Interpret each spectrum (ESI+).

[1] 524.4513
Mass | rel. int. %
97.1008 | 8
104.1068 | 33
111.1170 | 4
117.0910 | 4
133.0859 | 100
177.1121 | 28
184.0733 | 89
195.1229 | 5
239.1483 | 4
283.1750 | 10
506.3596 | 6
Low-mass fragments fit 133.0859 C6H13O3+, 104.1068 C5H14NO+, 97.1008 C7H13+. Commonly read as 133.0859 (polyethylene glycol unit), 104.1068 (choline), though other structures fit. Formula candidates: C32H59N3NaO+ (score 0.25, explains 66%). Retention 650 s.

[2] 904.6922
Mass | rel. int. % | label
97.1009 | 8 | C7H13+
111.1167 | 6 | C8H15+
117.0909 | 15 | C6H13O2+
131.0702 | 7 | C6H11O3+
133.0859 | 100 | C6H13O3+
175.0964 | 6 | C8H15O4+
177.1121 | 36 | C8H17O4+
221.1381 | 5 | C10H21O5+
341.3410 | 4 | 
Tentatively CCCCCCCCCCCCCCCCCCOCCOCCOCCOCCOCCOCCOCCOCCOCCOCCOCCOCCOCCOCCO or a related isomer (C46H94O15, [M+NH4]+). (p = 0.60). Retention 679 s.
Ranked candidates for C46H94O15 [M+NH4]+: 0.60 CCCCCCCCCCCCCCCCCCOCCOCCOCCOCCOCCOCCOCCOCCOCCOCCOCCOCCOCCOCCO | 0.40 other

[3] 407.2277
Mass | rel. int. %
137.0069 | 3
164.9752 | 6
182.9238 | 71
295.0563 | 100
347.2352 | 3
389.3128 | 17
Ion formula probably C20H39O4S2+. This scan alone may not settle the call. Much of the strong signal is not assigned to this ion. Retention 682 s.

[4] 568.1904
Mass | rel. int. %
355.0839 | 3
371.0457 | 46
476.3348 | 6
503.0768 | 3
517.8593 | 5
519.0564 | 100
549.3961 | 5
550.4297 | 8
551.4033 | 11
Reads as siloxane background ion. This scan alone may not settle the call. (p = 0.93). Retention 666 s.

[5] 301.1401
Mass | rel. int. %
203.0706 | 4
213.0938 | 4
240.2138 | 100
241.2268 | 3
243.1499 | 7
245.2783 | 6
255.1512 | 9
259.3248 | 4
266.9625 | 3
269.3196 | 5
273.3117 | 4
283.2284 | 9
Ion formula probably C16H22NaO4+. This scan alone may not settle the call. Retention 675 s.

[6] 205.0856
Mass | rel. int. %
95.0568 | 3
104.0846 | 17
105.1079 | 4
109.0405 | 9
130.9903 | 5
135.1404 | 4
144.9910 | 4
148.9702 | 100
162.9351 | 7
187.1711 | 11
Ion formula probably C12H13O3+. This scan alone may not settle the call. Much of the strong signal is not assigned to this ion. Retention 669 s.

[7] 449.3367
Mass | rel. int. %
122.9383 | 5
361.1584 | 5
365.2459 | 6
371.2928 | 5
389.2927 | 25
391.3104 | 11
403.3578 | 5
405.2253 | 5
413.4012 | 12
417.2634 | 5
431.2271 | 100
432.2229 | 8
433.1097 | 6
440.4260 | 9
Ion formula C26H45N2O4+; adduct and structure open. This scan alone may not settle the call. Much of the strong signal is not assigned to this ion. Retention 676 s.

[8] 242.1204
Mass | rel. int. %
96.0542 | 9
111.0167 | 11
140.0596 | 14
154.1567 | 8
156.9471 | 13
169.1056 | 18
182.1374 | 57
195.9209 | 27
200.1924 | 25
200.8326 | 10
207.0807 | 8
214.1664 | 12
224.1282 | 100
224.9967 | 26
Ion formula probably C12H20NO2S+. This scan alone may not settle the call. Much of the strong signal is not assigned to this ion. Retention 643 s.

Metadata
Acquired on: LTQ Velos ETD
Run type: pooled QC
Method: LC-MS/MS lipidomics positive mode
Data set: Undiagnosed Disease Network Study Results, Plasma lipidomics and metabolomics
